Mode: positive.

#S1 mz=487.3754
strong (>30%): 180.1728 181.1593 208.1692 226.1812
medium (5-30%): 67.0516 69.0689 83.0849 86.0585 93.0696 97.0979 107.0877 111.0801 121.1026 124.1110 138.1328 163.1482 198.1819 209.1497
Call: Small ions: 124.1110 C8H14N+, 111.0801 C7H11O+, 93.0696 C7H9+, 83.0849 C6H11+. Elutes at 20.8 min.

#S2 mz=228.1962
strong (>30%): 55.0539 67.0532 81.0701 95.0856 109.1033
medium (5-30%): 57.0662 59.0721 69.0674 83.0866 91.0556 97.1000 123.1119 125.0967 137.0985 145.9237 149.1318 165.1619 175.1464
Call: C13H26NO2+; most likely C13H25NO2 as [M+H]+. No structure assigned. This scan alone may not settle the call. Elutes at 21.8 min.
Peak assignments: 175.1464: C13H19+ (2 H2O + NH3 lost); 149.1318: C11H17+ (C2H9NO2 lost); 97.1000: C7H13+ (C6H13NO2 lost); 95.0856: C7H11+ (C6H15NO2 lost); 81.0701: C6H9+ (C7H17NO2 lost); 67.0532: C5H7+ (C8H19NO2 lost); 55.0539: C4H7+ (C9H19NO2 lost)

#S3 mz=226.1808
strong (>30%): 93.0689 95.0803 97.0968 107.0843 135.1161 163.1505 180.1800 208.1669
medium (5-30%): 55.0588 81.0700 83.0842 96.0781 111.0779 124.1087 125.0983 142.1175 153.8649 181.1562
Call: The ion is C13H24NO2+. Some main peaks are unassigned, so the spectrum may be mixed. Elutes at 21.2 min.

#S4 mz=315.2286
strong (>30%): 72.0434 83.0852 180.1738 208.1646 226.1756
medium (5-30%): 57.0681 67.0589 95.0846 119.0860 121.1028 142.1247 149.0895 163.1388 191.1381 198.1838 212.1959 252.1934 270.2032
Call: C16H31N2O4+; most likely C16H30N2O4 as [M+H]+. No structure assigned. This scan alone may not settle the call. Elutes at 20.3 min.
Peak assignments: 198.1838: C12H24NO+ (C4H7NO3 lost); 191.1381: C8H19N2O3+ (C8H12O lost); 180.1738: C12H22N+ (C4H9NO4 lost); 119.0860: C9H11+ (C7H20N2O4 lost); 95.0846: C7H11+; 83.0852: C6H11+; 72.0434: C3H6NO+

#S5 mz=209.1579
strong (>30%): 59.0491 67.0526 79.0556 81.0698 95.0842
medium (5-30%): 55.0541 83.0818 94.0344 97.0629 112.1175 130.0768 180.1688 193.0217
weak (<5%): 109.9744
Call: Not annotated. Elutes at 20.0 min.

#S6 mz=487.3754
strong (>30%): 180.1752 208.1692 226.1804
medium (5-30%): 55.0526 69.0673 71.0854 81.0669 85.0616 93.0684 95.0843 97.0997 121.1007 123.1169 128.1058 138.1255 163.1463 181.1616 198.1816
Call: Small ions: 123.1169 C9H15+, 121.1007 C9H13+, 71.0854 C5H11+. Elutes at 20.7 min.

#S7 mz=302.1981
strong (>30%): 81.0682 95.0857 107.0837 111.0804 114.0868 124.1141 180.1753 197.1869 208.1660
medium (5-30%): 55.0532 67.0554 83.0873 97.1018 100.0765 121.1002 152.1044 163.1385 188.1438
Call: Best ion formula, uncertain: C15H28NO5+. This scan alone may not settle the call. Elutes at 21.5 min.

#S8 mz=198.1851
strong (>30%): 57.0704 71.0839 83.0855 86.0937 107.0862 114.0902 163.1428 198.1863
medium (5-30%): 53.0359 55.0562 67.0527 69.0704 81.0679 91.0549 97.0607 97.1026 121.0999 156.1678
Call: The ion is C12H24NO+. This scan alone may not settle the call. Elutes at 20.4 min.

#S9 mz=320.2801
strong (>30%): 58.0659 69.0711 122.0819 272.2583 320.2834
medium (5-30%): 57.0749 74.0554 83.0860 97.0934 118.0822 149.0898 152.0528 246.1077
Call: The ion is C17H38NO4+. This scan alone may not settle the call. Elutes at 21.3 min.

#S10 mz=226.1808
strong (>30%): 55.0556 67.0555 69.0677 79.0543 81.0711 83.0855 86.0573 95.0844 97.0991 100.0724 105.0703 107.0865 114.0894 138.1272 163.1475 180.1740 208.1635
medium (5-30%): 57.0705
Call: The ion is C13H24NO2+. This scan alone may not settle the call. Elutes at 20.0 min.

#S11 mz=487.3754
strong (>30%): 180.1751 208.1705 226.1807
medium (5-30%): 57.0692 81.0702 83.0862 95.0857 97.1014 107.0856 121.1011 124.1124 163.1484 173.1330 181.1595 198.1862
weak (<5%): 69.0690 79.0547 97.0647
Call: Small ions: 121.1011 C9H13+, 107.0856 C8H11+, 97.1014 C7H13+, 95.0857 C7H11+, 81.0702 C6H9+, 57.0692 C4H9+. Elutes at 20.1 min.

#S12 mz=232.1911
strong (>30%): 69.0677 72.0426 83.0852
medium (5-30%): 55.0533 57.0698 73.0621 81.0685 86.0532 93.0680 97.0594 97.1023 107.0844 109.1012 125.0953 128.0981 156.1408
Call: The ion is C12H26NO3+. This scan alone may not settle the call. Some main peaks are unassigned, so the spectrum may be mixed. Elutes at 20.2 min.

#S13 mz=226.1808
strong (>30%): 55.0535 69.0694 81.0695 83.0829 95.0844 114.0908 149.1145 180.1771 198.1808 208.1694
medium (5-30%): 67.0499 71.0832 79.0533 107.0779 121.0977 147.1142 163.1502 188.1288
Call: The ion is C13H24NO2+. Elutes at 20.5 min.

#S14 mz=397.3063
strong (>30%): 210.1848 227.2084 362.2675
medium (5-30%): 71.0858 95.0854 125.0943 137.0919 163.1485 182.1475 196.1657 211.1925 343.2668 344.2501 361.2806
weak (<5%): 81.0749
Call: Best ion formula, uncertain: C22H41N2O4+. Elutes at 21.3 min.
Peak assignments: 362.2675: C22H36NO3+ (H2O + NH3 lost); 210.1848: C13H24NO+ (C9H17NO3 lost); 137.0919: C4H13N2O3+; 95.0854: C7H11+; 71.0858: C5H11+

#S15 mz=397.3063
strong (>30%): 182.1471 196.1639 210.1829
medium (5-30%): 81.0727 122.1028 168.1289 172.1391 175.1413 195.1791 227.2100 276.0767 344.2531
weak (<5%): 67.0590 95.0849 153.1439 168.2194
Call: Best ion formula, uncertain: C22H41N2O4+. This scan alone may not settle the call. Some main peaks are unassigned, so the spectrum may be mixed. Elutes at 21.3 min.

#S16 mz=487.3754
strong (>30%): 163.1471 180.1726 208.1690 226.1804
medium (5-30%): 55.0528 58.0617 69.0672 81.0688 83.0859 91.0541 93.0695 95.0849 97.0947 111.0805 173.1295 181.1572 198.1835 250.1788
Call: Best ion formula, uncertain: C26H51N2O6+. Elutes at 20.6 min.

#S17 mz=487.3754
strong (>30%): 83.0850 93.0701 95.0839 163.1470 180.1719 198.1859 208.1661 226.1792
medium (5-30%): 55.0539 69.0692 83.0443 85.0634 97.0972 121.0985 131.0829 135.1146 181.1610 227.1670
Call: Small ions: 163.1470 C12H19+, 93.0701 C7H9+, 83.0850 C6H11+, 69.0692 C5H9+, 55.0539 C4H7+. Elutes at 19.9 min.

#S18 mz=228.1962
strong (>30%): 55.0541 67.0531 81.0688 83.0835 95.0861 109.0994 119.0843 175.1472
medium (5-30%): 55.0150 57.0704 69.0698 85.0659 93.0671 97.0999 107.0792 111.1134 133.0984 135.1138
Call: The ion is C13H26NO2+. This scan alone may not settle the call. Elutes at 22.0 min.
Peak assignments: 175.1472: C13H19+ (2 H2O + NH3 lost); 119.0843: C9H11+ (C4H15NO2 lost); 97.0999: C7H13+ (C6H13NO2 lost); 95.0861: C7H11+ (C6H15NO2 lost); 81.0688: C6H9+ (C7H17NO2 lost); 69.0698: C5H9+ (C8H17NO2 lost); 67.0531: C5H7+ (C8H19NO2 lost); 57.0704: C4H9+ (C9H17NO2 lost); 55.0541: C4H7+ (C9H19NO2 lost)

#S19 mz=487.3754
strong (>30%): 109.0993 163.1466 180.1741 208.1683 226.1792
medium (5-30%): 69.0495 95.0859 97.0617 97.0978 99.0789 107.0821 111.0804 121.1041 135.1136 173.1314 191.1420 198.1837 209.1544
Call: Small ions: 173.1314 C13H17+, 111.0804 C7H11O+. Elutes at 20.8 min.

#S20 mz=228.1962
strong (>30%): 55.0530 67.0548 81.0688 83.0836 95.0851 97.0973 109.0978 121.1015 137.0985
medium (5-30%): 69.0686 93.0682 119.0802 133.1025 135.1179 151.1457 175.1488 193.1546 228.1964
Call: The ion is C13H26NO2+. This scan alone may not settle the call. Elutes at 21.8 min.

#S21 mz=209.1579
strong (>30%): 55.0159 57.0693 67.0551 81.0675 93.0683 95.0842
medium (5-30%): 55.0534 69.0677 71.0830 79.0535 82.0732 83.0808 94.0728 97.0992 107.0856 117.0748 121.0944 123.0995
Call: Not annotated. Elutes at 20.3 min.

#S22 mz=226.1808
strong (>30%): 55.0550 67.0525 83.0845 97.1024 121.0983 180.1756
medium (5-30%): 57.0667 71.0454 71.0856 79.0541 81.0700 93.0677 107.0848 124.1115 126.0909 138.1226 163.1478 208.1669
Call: The ion is C13H24NO2+. This scan alone may not settle the call. Elutes at 20.9 min.

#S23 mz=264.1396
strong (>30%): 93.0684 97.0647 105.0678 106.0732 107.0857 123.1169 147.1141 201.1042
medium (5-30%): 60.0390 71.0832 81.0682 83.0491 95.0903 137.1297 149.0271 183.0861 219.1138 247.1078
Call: Small ions: 123.1169 C9H15+, 97.0647 C6H9O+, 83.0491 C5H7O+. Elutes at 19.9 min.

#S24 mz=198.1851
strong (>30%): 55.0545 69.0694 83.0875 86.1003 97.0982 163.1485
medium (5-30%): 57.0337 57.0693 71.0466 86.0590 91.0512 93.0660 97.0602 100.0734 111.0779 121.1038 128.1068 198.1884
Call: The ion is C12H24NO+. Some main peaks are unassigned, so the spectrum may be mixed. Elutes at 20.3 min.

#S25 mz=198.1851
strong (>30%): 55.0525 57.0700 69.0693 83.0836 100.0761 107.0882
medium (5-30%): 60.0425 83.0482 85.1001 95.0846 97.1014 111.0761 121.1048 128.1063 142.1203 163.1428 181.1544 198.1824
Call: The ion is C12H24NO+. This scan alone may not settle the call. Elutes at 20.1 min.

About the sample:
Species: Vibrio cholerae
Acquired on: 6530A Q-TOF LC/MS
Study design: Untargeted metabolomics of Vibrio cholerae grown as planktonic cells or biofilm and exposed to a sublethal dose of silver nanoparticles or left unexposed. The design has four groups (growth mode by AgNP exposure) to test whether the metabolic response depends on growth mode.
Sample: strain: O1 El Tor A1552 smooth variant; medium: Lysogeny Broth
Study: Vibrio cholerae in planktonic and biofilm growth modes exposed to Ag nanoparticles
Tags: vibrio cholerae, silver nanoparticles, planktonic, biofilm
